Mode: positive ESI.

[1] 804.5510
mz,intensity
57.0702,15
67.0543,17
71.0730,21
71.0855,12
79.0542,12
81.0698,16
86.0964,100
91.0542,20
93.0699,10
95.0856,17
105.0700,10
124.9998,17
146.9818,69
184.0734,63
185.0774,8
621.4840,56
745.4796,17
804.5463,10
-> Precursor loses C3H9N to 745.4796. C44H80NNaO8P+; most likely C44H80NO8P as [M+Na]+. No structure assigned. Class: Glycerophospholipids. (p = 0.74). Retention time: 5.6 min.

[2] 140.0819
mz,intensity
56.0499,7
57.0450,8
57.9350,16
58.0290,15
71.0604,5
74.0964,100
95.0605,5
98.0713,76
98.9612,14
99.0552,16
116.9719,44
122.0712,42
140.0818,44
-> Precursor loses H2O to 122.0712, C2H2O to 98.0713. C6H10N3O+; most likely C6H9N3O as [M+H]+. No structure assigned. Retention time: 5.6 min.

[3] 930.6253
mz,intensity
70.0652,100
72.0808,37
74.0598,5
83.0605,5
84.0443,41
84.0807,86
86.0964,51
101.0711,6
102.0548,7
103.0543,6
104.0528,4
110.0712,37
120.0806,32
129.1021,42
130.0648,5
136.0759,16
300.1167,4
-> Low-mass fragments fit 86.0964 C5H12N+, 84.0807 C5H10N+, 70.0652 C4H8N+. No formula scored well. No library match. Retention time: 5.9 min.

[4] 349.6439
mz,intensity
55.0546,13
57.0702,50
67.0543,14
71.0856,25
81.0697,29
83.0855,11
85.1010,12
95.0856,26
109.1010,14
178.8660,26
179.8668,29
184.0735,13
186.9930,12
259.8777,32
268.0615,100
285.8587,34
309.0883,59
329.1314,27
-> Low-mass fragments fit 95.0856 C7H11+, 81.0697 C6H9+, 57.0702 C4H9+. No formula scored well. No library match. Retention time: 5.7 min.

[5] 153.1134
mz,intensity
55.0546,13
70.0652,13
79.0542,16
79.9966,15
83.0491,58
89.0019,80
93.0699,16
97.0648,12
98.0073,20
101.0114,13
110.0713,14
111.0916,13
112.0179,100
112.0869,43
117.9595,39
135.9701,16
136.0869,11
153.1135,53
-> Precursor loses NH3 to 136.0869. Ion formula probably C7H13N4+. Retention time: 5.6 min.

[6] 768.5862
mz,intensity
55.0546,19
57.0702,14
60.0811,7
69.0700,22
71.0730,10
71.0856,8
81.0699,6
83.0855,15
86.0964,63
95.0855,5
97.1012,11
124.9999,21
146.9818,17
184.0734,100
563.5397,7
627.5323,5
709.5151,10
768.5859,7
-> Precursor loses C3H9N to 709.5151. Ion formula probably C44H83NO7P+. Class: Glycerophospholipids. (p = 0.85). Retention time: 5.6 min.

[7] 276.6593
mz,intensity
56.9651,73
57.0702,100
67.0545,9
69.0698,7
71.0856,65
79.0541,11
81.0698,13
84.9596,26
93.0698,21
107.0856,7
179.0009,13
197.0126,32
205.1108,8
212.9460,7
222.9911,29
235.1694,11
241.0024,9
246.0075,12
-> Low-mass fragments fit 71.0856 C5H11+, 67.0545 C5H7+, 57.0702 C4H9+. No formula scored well. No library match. Retention time: 5.8 min.

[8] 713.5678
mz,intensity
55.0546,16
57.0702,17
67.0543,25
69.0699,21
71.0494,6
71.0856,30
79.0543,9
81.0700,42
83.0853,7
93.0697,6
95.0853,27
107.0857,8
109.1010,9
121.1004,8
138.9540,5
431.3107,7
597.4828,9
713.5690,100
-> C43H78NaO6+; most likely C43H78O6 as [M+Na]+. No structure assigned. Class: Glycerolipids. (p = 0.88). Retention time: 5.5 min.

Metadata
Organism or sample type: Mus musculus
Instrument: Q Exactive
Preparation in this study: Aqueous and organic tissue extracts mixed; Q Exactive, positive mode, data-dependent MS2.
Sample metadata: material: oesophagus tissue; extract: aqueous and organic extracts mixed; method: Q Exactive, positive mode, ddMS2
Dataset: Mice GIMap Oesophagus Positive
MassIVE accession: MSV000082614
